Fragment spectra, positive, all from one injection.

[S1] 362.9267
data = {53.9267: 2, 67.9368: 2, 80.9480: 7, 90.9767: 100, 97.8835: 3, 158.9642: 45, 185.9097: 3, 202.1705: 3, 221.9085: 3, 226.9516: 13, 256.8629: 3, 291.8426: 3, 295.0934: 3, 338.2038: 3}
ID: Probably not a sample metabolite as such: salt cluster ion, C5H5O10Na6+. Elutes at 4.1 min.

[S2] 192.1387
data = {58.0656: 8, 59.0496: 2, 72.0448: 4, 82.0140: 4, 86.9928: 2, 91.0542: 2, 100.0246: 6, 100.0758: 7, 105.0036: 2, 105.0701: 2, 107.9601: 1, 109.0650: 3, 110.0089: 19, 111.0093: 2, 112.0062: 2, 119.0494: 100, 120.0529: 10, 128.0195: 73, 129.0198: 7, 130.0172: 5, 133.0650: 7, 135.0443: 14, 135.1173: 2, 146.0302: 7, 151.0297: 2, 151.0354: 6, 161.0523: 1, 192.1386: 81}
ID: Ion formula C12H18NO+; adduct and structure open. Elutes at 4.2 min.

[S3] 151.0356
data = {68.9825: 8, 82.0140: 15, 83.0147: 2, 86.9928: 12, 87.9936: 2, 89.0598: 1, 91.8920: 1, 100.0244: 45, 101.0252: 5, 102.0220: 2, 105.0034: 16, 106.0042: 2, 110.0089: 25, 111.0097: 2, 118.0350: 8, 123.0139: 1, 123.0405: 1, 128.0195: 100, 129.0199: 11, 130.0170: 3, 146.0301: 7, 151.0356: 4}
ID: Probably not a sample metabolite as such: magnesium adduct ion, MgC5H7N2O2+. Elutes at 4.2 min.

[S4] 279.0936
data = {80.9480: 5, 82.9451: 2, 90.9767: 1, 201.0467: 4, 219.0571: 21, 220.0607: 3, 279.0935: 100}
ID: Tentative composition C18H16OP+. Elutes at 4.2 min.

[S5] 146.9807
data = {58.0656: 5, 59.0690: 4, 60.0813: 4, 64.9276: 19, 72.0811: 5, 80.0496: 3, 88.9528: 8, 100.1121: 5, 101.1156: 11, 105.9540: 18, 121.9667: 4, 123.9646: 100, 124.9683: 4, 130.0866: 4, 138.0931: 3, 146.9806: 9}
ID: Reads as inorganic or metal-containing ion. Elutes at 4.2 min.

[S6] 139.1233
data = {51.9606: 1, 56.9427: 2, 56.9653: 9, 70.0655: (9, "C4H8N+ loss of C4H7N"), 70.9419: 1, 72.0810: (2, "C4H10N+ loss of C4H5N"), 72.9375: 4, 74.0967: (19, "C4H12N+ loss of C4H3N"), 81.0336: 2, 91.8920: 1, 96.0808: (4, "C6H10N+ loss of C2H5N"), 97.0650: 2, 97.0761: (9, "C5H9N2+ loss of C3H6"), 98.0965: (10, "C6H12N+ loss of C2H3N"), 98.9615: 1, 107.8785: 1, 111.0557: 2, 111.0919: (7, "C6H11N2+ loss of C2H4"), 111.9684: 5, 112.0997: 3, 113.9639: 9, 116.9723: 5, 122.0967: (1, "C8H12N+ loss of NH3"), 124.0997: 2, 124.1124: 3, 125.1075: (2, "C7H13N2+ loss of CH2"), 131.9745: 1, 139.1233: (100, "C8H15N2+ precursor")}
ID: Tentative composition C8H15N2+. A better scan would help confirm this. Elutes at 4.3 min.

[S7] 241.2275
data = {55.0184: (7, "C3H3O+ loss of C11H26N2"), 55.0547: (6, "C4H7+ loss of C10H22N2O"), 57.0703: (7, "C4H9+ loss of C10H20N2O"), 61.0400: 19, 69.0702: (22, "C5H9+ loss of C9H20N2O"), 72.0811: (6, "C4H10N+ loss of C10H19NO"), 73.0399: (79, "C2H5N2O+ loss of C12H24"), 81.0700: (5, "C6H9+ loss of C8H20N2O"), 83.0856: (17, "C6H11+ loss of C8H18N2O"), 93.0703: (4, "C7H9+ loss of C7H20N2O"), 95.0856: (4, "C7H11+ loss of C7H18N2O"), 97.1013: (13, "C7H13+ loss of C7H16N2O"), 100.1122: (10, "C6H14N+ loss of C8H15NO"), 106.9508: 6, 109.1014: (4, "C8H13+ loss of C6H16N2O"), 111.1171: (7, "C8H15+ loss of C6H14N2O"), 113.0597: 20, 124.8442: 4, 125.1325: (4, "C9H17+ loss of C5H12N2O"), 135.1174: 4, 136.8716: 4, 139.0502: 4, 159.9695: 4, 167.1546: (4, "C10H19N2+ loss of C4H10O"), 169.1700: (4, "C10H21N2+ loss of C4H8O"), 189.1285: 3, 198.2220: (15, "C13H28N+ loss of HNCO"), 241.2274: (100, "C14H29N2O+ precursor")}
ID: Likely formula C14H28N2O ([M+H]+, ion C14H29N2O+). Elutes at 4.3 min.
Candidates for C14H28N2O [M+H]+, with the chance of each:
- 4-undecylimidazolidin-2-one, CCCCCCCCCCCC1CNC(=O)N1 8%
- 5,5-dipentyl-1,3-diazinan-2-one, CCCCCC1(CCCCC)CNC(=O)NC1 7%
- 4,5,6-tri(propan-2-yl)-1,3-diazepan-2-one, CC(C)C1CNC(=O)NC(C(C)C)C1C(C)C 4%
- CCCCCC1(CCCCC)CCNC(=O)N1 (in silico) 3%
- something else 78%

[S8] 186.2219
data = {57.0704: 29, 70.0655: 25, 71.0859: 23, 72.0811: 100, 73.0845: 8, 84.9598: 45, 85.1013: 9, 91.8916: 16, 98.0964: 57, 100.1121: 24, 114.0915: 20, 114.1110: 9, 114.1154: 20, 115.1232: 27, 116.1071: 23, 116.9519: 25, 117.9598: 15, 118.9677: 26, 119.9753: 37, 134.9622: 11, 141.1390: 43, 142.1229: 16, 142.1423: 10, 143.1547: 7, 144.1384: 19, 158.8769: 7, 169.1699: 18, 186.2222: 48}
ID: Tentative composition C12H28N+. Much of the strong signal is not assigned to this ion. Elutes at 4.3 min.

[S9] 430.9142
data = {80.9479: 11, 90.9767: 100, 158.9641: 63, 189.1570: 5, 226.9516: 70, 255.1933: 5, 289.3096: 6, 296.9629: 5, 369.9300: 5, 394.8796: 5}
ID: Probably not a sample metabolite as such: salt cluster ion, C6H6O12Na7+. Elutes at 4.3 min.

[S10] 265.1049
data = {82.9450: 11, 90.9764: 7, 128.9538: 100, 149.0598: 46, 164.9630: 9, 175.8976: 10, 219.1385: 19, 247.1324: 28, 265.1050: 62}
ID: Ion formula C12H18NaO5+; adduct and structure open. Another ion of the same compound would help confirm this. Much of the strong signal is not assigned to this ion. Elutes at 4.3 min.

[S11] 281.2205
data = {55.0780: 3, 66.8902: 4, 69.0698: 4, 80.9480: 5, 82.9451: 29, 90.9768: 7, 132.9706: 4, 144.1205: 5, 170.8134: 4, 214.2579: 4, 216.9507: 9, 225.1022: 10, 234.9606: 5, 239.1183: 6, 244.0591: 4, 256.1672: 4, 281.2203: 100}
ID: Ion formula C14H30N2NaO2+; adduct and structure open. Another ion of the same compound would help confirm this. Elutes at 4.4 min.

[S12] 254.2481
data = {55.0548: (23, "C4H7+ loss of C12H25NO"), 57.0703: (14, "C4H9+ loss of C12H23NO"), 60.0449: (30, "C2H6NO+ loss of C14H26"), 67.0548: (8, "C5H7+ loss of C11H25NO"), 69.0702: (60, "C5H9+ loss of C11H23NO"), 70.0444: 7, 81.0701: (20, "C6H9+ loss of C10H23NO"), 82.9451: 14, 83.0857: (30, "C6H11+ loss of C10H21NO"), 91.8911: 7, 95.0855: (10, "C7H11+ loss of C9H21NO"), 97.0648: (8, "C6H9O+ loss of C10H23N"), 97.1013: (27, "C7H13+ loss of C9H19NO"), 111.1171: (18, "C8H15+ loss of C8H17NO"), 121.1013: (19, "C9H13+ loss of C7H19NO"), 123.0806: (8, "C8H11O+ loss of C8H21N"), 128.9541: 11, 137.0965: (27, "C9H13O+ loss of C7H19N"), 138.0998: 7, 158.9281: 10, 159.1168: 12, 177.1277: 7, 195.2121: (8, "C14H27+ loss of C2H5NO"), 197.1177: 16, 212.2377: (41, "C14H30N+ loss of C2H2O"), 214.9176: 7, 232.9286: 15, 254.2480: (100, "C16H32NO+ precursor")}
ID: Likely formula C16H31NO ([M+H]+, ion C16H32NO+). Elutes at 4.4 min.
Candidates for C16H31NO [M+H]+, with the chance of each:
- N-[(E)-tetradec-2-enyl]acetamide, CCCCCCCCCCCC=CCNC(C)=O 22%
- something else 78%

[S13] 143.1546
data = {55.0548: 1, 56.9653: 1, 58.0656: 3, 62.9295: 4, 70.0129: 4, 70.0655: 2, 72.0811: (29, "C4H10N+ loss of C4H9N"), 79.0181: 8, 84.9599: 57, 85.0762: (9, "C4H9N2+ loss of C4H10"), 86.0966: 3, 88.0232: 2, 98.0966: 3, 100.1122: (100, "C6H14N+ loss of C2H5N"), 101.0710: 2, 101.1156: 5, 102.9704: 7, 103.9557: 8, 113.1075: 3, 114.1154: 94, 115.1187: 7, 115.1230: 2, 116.0021: 1, 116.9720: 2, 120.9810: 2, 121.9664: 31, 126.1280: 1, 143.1546: (17, "C8H19N2+ precursor")}
ID: Likely formula C8H18N2 ([M+H]+, ion C8H19N2+). Elutes at 4.4 min.

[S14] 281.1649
data = {51.8934: 4, 66.9404: 5, 82.9451: 41, 84.9599: 6, 90.9766: 10, 146.0604: (17, "C9H8NO+ loss of C9H13N"), 147.0682: (11, "C9H9NO+•"), 168.1749: 8, 188.1075: (15, "C12H14NO+ loss of C6H7N"), 189.1152: 8, 197.1649: 9, 212.8904: 5, 216.9504: 23, 224.0943: (8, "C14H12N2O+•"), 225.1023: (79, "C14H13N2O+ loss of C4H8"), 226.1055: 12, 234.9617: 14, 238.1100: (29, "C15H14N2O+•"), 239.1182: (58, "C15H15N2O+ loss of C3H6"), 240.1218: 7, 281.1651: (100, "C18H21N2O+ precursor")}
ID: Tentative composition C18H21N2O+. Elutes at 4.5 min.

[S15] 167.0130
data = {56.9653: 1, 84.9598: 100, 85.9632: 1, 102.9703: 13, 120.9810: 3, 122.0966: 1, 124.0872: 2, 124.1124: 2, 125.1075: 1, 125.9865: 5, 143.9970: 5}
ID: Reads as inorganic or metal-containing ion. Elutes at 4.5 min.

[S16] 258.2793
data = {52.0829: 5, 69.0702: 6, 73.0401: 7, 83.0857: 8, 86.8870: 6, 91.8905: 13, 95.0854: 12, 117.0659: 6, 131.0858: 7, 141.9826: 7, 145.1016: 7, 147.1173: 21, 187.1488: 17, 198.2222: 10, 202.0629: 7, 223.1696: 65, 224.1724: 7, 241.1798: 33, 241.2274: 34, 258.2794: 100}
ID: Tentative composition C16H36NO+. A better scan would help confirm this. Much of the strong signal is not assigned to this ion. Elutes at 4.5 min.

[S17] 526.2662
data = {68.0229: 3, 85.0286: (12, "C4H5O2+"), 89.0599: 4, 91.8916: 11, 113.0235: (9, "C5H5O3+"), 131.0343: (5, "C5H7O4+"), 141.0186: (46, "C6H5O4+"), 142.0218: 4, 149.0602: (6, "C9H9O2+"), 153.1767: 4, 159.0290: 4, 163.0758: (6, "C10H11O2+"), 165.0913: (12, "C10H13O2+"), 177.7988: 4, 186.0813: 4, 191.1070: (53, "C12H15O2+"), 192.1108: 5, 205.1227: (48, "C13H17O2+"), 206.1260: 6, 217.1229: (10, "C14H17O2+"), 245.1533: (21, "C16H21O2+"), 246.1569: 7, 263.2868: 5, 287.2007: (100, "C19H27O2+"), 288.2041: 25, 419.8492: 6, 463.2336: (32, "C25H35O8+ loss of CH5NO2"), 464.2378: 8}
ID: Likely formula C26H36O10 ([M+NH4]+, ion C26H40NO10+). Likely class: Prenol lipids. Elutes at 4.5 min.

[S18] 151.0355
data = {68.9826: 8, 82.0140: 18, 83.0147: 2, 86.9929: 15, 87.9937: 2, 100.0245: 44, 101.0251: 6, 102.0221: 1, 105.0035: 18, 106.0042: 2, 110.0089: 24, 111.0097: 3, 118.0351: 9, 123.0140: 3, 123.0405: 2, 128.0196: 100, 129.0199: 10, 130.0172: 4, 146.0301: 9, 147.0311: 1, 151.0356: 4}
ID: Probably not a sample metabolite as such: magnesium adduct ion, MgC5H7N2O2+. Elutes at 4.5 min.

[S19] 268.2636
data = {51.8991: 6, 55.0548: (24, "C4H7+"), 57.0704: (23, "C4H9+"), 60.0449: (34, "C2H6NO+"), 69.0703: (72, "C5H9+ loss of C12H25NO"), 70.9168: 7, 71.0859: (13, "C5H11+ loss of C12H23NO"), 73.0399: 23, 80.9481: 23, 83.0857: (64, "C6H11+ loss of C11H23NO"), 85.1014: (19, "C6H13+ loss of C11H21NO"), 85.9383: 8, 90.9768: 16, 97.1013: (57, "C7H13+ loss of C10H21NO"), 109.1014: (14, "C8H13+ loss of C9H21NO"), 111.1170: (45, "C8H15+ loss of C9H19NO"), 116.9227: 8, 132.9875: 12, 139.1485: (7, "C10H19+ loss of C7H15NO"), 140.1522: 9, 167.8472: 9, 191.9881: 9, 209.9817: 8, 226.2528: (44, "C15H32N+ loss of C2H2O"), 258.1614: 9, 268.2636: (100, "C17H34NO+ precursor")}
ID: Tentative composition C17H34NO+. Elutes at 4.5 min.

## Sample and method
Organism: Homo sapiens
Mass spectrometer: Q Exactive
This injection: material: serum
Dataset: U19 T1000 Serum Untargeted Metabolomics
